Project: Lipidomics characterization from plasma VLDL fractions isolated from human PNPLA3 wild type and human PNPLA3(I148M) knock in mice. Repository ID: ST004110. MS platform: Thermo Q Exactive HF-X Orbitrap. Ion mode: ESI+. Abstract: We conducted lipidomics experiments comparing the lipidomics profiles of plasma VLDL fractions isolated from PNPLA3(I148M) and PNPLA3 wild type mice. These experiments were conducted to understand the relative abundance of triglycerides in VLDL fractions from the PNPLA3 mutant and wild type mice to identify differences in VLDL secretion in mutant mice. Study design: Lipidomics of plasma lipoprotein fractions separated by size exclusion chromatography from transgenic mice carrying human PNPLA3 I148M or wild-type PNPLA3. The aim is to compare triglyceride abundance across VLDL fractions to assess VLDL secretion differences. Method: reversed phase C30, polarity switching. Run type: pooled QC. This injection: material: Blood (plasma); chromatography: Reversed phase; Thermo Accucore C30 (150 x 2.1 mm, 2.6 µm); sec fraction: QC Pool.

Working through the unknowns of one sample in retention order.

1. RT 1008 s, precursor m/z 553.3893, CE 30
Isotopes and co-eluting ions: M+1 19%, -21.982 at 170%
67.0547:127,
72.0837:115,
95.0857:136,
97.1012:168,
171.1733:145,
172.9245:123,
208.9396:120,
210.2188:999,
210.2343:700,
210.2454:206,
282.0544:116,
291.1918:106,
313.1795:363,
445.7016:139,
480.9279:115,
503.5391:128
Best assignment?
Composition C30H58NaO5S+; not identified further. This ion alone may not settle the call. Some main peaks are unassigned, so the spectrum may be mixed.

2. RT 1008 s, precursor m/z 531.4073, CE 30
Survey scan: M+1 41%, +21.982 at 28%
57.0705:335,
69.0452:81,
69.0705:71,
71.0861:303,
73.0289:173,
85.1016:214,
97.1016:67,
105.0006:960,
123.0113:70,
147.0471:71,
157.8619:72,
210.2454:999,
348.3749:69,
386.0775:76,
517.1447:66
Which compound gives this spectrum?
Composition C30H59O5S+; not identified further. Likely class: Carboxylic acids and derivatives.
Fragment ions: 57.0705 C4H9+; 69.0705 C5H9+; 71.0861 C5H11+; 73.0289 C3H5O2+; 85.1016 C6H13+; 97.1016 C7H13+; 105.0006 C3H5O2S+; 123.0113 C3H7O3S+; 147.0471 C6H11O2S+

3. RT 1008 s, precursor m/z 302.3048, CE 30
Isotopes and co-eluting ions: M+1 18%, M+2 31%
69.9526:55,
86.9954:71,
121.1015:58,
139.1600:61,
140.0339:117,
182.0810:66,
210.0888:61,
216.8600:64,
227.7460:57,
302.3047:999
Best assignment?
Ion formula probably C18H40NO2+.
